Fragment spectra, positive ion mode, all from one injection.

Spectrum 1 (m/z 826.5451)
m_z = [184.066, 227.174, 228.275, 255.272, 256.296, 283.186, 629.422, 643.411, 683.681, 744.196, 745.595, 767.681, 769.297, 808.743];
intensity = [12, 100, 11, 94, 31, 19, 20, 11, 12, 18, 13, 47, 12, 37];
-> Best ion formula, uncertain: C41H81NO13P+. Another ion of the same compound would help confirm this. Much of the strong signal is not assigned to this ion. Observed at 14.9 min.

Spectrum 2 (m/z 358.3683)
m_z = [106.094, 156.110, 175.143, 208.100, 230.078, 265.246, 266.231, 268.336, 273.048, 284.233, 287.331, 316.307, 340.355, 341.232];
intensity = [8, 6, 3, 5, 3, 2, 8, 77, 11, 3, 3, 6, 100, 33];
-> Best ion formula, uncertain: C22H48NO2+. Observed at 14.9 min.

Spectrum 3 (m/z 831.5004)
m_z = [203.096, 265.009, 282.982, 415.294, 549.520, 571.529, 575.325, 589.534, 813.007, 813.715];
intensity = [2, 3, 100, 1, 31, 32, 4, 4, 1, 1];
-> Best ion formula, uncertain: C41H77NaO13P+. This scan alone may not settle the call. Observed at 14.9 min.

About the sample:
Sample origin: Homo sapiens
MS platform: LTQ Orbitrap Velos
Treatment: viral protein orf7b plasmid
Material: cells
Strain: HEK293T
Time: 48 h
Data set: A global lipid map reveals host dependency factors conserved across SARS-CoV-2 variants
